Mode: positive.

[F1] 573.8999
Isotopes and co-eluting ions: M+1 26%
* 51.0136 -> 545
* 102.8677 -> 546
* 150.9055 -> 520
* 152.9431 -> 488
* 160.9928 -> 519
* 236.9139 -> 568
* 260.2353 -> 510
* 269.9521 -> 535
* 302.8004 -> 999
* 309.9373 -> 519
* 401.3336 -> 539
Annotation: Reads as inorganic or metal-containing ion. RT = 26.6 min Collision energy 30.

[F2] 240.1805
* 73.0289 -> 439 "C3H5O2+ (C7H21NO3 lost)"
* 89.0601 -> 323 "C4H9O2+ (C6H17NO3 lost)"
* 133.0860 -> 550
* 195.1226 -> 999 "C8H19O5+ (C2H7N lost)"
* 214.7996 -> 223
* 220.2768 -> 232
Annotation: Likely 3,6,9,12-Tetraoxatetradecan-1-ol, CCOCCOCCOCCOCCO (C10H22O5, [M+NH4]+). Class: Organooxygen compounds. The spectrum may be mixed. RT = 26.2 min Collision energy 30.
Candidates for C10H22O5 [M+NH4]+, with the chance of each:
  3,6,9,12-Tetraoxatetradecan-1-ol, CCOCCOCCOCCOCCO 0.73
  none of these 0.27

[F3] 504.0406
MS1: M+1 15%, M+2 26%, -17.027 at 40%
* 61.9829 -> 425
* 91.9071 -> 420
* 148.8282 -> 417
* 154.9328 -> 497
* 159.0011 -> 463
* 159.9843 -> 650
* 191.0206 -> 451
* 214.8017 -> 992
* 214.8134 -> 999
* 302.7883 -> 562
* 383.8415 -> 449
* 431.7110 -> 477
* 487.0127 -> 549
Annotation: Reads as inorganic or metal-containing ion. RT = 26.1 min Collision energy 30.

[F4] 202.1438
* 111.1097 -> 150
* 111.1142 -> 152
* 149.0959 -> 238 "C10H13O+ (2 H2O + NH3 lost)"
* 167.1065 -> 598 "C10H15O2+ (H2O + NH3 lost)"
* 170.1173 -> 226 "C9H16NO2+ (CH4O lost)"
* 179.0063 -> 999
* 185.1168 -> 255 "C10H17O3+ (NH3 lost)"
Annotation: Composition C10H20NO3+; not identified further. The spectrum may be mixed. RT = 26.3 min Collision energy 30.

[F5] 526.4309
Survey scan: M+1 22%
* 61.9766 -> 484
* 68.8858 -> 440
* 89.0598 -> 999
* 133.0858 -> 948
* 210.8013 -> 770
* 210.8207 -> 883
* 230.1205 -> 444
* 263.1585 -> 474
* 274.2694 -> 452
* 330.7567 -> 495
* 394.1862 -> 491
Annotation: Tentative composition C27H60NO8+. Much of the strong signal is not assigned to this ion. RT = 27.5 min Collision energy 30.

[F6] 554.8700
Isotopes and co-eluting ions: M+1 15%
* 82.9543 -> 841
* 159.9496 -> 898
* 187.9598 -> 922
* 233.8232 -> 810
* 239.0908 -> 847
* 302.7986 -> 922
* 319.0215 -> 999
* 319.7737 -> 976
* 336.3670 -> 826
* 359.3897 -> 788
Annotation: Reads as inorganic or metal-containing ion. RT = 26.2 min Collision energy 30.

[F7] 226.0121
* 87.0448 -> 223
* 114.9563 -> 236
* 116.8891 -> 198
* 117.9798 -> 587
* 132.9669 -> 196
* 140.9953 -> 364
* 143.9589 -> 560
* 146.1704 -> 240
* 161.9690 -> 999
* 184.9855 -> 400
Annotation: Reads as inorganic or metal-containing ion. The spectrum may be mixed. RT = 27.2 min Collision energy 30.

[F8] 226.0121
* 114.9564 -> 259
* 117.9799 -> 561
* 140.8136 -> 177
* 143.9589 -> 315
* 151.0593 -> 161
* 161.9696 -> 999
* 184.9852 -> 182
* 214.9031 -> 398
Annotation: Reads as inorganic or metal-containing ion. The spectrum may be mixed. RT = 26.2 min Collision energy 30.

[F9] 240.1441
* 73.0289 -> 614 "C3H5O2+ (C6H17NO4 lost)"
* 89.0601 -> 543 "C4H9O2+ (C5H13NO4 lost)"
* 104.0077 -> 301
* 133.0858 -> 366 "C6H13O3+ (C3H9NO3 lost)"
* 195.1225 -> 999 "C8H19O5+ (CH3NO lost)"
* 217.0397 -> 448
Annotation: [M+NH4]+ of C9H18O6; a weak lead is 2-[2-[2-(2-hydroxyethoxy)ethoxy]ethoxy]ethyl formate, O=COCCOCCOCCOCCO or something close to it. Class: Carboxylic acids and derivatives. The spectrum may be mixed. RT = 26.4 min Collision energy 30.
Candidates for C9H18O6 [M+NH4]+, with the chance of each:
  2-[2-[2-(2-hydroxyethoxy)ethoxy]ethoxy]ethyl formate, O=COCCOCCOCCOCCO 0.42
  none of these 0.58

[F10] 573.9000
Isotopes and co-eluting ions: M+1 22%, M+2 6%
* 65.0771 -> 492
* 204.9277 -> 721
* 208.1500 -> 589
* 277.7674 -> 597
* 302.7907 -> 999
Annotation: Reads as inorganic or metal-containing ion. RT = 27.0 min Collision energy 30.

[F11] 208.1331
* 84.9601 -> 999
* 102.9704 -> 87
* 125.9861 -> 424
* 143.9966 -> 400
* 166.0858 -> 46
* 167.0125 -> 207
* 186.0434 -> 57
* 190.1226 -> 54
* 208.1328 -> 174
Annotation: Tentative composition C12H18NO2+. The call may need more than this one scan. Much of the strong signal is not assigned to this ion. The spectrum may be mixed. RT = 26.1 min Collision energy 30.

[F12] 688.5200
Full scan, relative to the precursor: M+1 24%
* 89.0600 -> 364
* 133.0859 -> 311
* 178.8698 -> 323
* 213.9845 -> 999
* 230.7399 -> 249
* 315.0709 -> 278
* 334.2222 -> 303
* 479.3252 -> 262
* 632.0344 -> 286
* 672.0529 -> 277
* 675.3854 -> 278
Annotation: Not annotated. RT = 27.4 min Collision energy 30.

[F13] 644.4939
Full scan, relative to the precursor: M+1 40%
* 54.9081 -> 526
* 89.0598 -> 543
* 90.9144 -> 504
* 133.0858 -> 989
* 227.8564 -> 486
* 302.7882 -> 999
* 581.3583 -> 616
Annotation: Tentative composition C32H70NO11+. Much of the strong signal is not assigned to this ion. RT = 27.4 min Collision energy 30.

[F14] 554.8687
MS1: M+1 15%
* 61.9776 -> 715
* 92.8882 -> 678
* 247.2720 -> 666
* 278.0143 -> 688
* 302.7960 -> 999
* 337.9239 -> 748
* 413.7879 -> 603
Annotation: Reads as inorganic or metal-containing ion. RT = 27.3 min Collision energy 30.

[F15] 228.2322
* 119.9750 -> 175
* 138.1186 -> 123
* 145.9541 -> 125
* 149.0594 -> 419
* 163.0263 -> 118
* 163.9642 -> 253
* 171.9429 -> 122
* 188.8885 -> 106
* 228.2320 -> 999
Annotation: Tentative composition C14H30NO+. The call may need more than this one scan. Much of the strong signal is not assigned to this ion. The spectrum may be mixed. RT = 26.7 min Collision energy 30.

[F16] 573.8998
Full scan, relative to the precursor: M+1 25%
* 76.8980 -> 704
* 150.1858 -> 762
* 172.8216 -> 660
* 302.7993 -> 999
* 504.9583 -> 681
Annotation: Reads as inorganic or metal-containing ion. RT = 27.3 min Collision energy 30.

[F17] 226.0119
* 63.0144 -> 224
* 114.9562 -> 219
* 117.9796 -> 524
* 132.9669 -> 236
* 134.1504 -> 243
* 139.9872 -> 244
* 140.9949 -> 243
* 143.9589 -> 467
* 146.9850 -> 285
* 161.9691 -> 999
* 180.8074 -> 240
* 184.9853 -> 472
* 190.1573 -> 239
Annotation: Reads as inorganic or metal-containing ion. The spectrum may be mixed. RT = 26.7 min Collision energy 30.

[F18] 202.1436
* 53.0395 -> 160 "C4H5+ (C6H15NO3 lost)"
* 118.0181 -> 150
* 121.1011 -> 131 "C9H13+ (CH7NO3 lost)"
* 149.0960 -> 244 "C10H13O+ (2 H2O + NH3 lost)"
* 167.1064 -> 475 "C10H15O2+ (H2O + NH3 lost)"
* 179.0065 -> 999
* 185.1178 -> 229 "C10H17O3+ (NH3 lost)"
Annotation: C10H20NO3+; most likely C10H16O3 as [M+NH4]+. No structure assigned. The spectrum may be mixed. RT = 26.9 min Collision energy 30.

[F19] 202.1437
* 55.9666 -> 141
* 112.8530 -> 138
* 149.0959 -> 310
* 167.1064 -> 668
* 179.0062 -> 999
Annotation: Composition C10H20NO3+; not identified further. This scan alone may not settle the call. The spectrum may be mixed. RT = 27.2 min Collision energy 30.

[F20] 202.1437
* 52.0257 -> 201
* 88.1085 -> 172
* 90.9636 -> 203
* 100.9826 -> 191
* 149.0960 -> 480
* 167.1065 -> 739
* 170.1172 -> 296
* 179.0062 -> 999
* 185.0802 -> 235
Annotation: Composition C10H20NO3+; not identified further. The spectrum may be mixed. RT = 26.5 min Collision energy 30.

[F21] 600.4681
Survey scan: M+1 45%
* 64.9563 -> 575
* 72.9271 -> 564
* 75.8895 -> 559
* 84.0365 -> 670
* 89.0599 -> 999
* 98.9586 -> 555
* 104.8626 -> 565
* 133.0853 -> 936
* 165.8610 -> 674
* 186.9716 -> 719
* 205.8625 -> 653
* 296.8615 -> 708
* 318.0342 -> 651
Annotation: [M+NH4]+ of C30H62O10; a weak lead is Polidocanol, CCCCCCCCCCCCOCCOCCOCCOCCOCCOCCOCCOCCOCCO or something close to it. Much of the strong signal is not assigned to this ion. RT = 27.5 min Collision energy 30.

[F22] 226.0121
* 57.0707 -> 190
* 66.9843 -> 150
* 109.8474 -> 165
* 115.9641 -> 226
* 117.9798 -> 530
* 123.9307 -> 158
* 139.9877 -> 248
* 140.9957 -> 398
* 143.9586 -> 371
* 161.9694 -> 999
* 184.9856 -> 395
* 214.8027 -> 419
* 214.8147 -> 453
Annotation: Reads as inorganic or metal-containing ion. The spectrum may be mixed. RT = 26.5 min Collision energy 30.

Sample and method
Mass spectrometer: Thermo Q Exactive HF-X Orbitrap
Preparation in this study: Cells treated 24 h, MTBE/methanol lipid extraction with SPLASH LIPIDOMIX internal standard; reversed phase C30 LC, Q Exactive HF-X, polarity switching, MS 200-1400 m/z.
Run details: method: data-dependent MS2, positive mode; run type: pooled QC; chromatography: Reversed phase; Thermo Accucore C30 (150 x 2.1mm,2.6um); material: Hep3B Cells
Project: Hep3B PNPLA3 wild type and PNPLA3(I148M) lipidomics
